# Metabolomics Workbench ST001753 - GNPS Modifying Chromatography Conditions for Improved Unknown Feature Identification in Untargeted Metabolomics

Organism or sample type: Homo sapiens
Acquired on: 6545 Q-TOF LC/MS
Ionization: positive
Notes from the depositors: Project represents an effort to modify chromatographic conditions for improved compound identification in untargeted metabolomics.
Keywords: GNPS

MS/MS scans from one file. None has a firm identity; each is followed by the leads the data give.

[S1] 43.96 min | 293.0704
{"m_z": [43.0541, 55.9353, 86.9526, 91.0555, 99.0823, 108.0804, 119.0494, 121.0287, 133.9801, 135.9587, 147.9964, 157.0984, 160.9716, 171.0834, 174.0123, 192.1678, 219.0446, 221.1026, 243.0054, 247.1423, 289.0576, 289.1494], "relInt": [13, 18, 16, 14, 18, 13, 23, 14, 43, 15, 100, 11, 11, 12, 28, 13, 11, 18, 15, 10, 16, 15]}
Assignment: By mass alone: 108.0804 C7H10N+, 43.0541 C3H7+. No formula scored well. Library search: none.

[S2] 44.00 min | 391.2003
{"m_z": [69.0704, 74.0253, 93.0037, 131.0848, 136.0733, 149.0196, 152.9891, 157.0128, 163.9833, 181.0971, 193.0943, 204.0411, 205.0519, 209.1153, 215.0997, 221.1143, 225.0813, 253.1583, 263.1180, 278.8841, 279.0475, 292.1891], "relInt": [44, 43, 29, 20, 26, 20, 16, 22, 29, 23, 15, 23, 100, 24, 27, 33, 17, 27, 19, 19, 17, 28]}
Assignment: By mass alone: 131.0848 C10H11+, 69.0704 C5H9+. No formula scored well. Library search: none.

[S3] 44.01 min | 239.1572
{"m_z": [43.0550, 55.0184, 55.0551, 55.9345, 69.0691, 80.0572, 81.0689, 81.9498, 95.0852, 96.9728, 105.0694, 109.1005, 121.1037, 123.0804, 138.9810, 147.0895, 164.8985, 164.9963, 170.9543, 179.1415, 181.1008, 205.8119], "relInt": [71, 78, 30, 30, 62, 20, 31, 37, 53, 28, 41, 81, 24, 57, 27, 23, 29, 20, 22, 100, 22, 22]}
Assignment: By mass alone: 109.1005 C8H13+, 105.0694 C8H9+, 95.0852 C7H11+, 81.0689 C6H9+, 69.0691 C5H9+. No formula scored well. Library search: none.

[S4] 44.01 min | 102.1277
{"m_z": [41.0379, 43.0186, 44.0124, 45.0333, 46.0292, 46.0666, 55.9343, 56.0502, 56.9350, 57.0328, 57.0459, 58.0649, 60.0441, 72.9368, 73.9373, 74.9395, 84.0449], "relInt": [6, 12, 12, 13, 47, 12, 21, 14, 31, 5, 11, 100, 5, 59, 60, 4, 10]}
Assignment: Ion formula probably C6H16N+. This spectrum alone may not be enough to confirm it. Much of the strong signal is not assigned to this ion.

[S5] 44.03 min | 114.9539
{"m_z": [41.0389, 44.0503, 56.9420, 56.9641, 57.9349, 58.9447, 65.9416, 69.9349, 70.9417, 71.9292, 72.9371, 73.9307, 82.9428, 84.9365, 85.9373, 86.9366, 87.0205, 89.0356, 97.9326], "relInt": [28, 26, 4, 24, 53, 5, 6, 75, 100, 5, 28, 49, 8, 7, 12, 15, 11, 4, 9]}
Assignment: Likely inorganic or metal-containing ion. Confidence 0.80.

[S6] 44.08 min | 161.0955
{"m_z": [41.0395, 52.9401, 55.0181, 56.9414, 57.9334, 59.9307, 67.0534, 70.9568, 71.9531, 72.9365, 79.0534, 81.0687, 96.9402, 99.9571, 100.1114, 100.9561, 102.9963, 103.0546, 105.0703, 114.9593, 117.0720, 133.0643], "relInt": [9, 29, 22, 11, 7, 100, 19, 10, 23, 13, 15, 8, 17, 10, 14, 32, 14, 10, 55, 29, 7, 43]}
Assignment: Ion formula probably C11H13O+. Much of the strong signal is not assigned to this ion.

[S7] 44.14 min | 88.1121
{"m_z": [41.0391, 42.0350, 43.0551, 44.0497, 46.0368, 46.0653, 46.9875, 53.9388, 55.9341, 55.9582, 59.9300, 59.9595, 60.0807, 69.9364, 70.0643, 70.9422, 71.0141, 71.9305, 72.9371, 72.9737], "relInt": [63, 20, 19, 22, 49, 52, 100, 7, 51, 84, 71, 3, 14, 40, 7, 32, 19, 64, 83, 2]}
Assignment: Ion formula probably C5H14N+. This spectrum alone may not be enough to confirm it. Much of the strong signal is not assigned to this ion.

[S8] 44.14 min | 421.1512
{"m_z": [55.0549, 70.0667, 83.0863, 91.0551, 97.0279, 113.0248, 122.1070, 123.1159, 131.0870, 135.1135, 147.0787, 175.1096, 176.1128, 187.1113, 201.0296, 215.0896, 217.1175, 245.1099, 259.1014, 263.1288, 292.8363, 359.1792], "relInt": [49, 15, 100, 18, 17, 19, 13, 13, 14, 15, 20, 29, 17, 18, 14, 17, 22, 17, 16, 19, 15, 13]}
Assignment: By mass alone: 123.1159 C9H15+, 55.0549 C4H7+. No formula scored well. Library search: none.
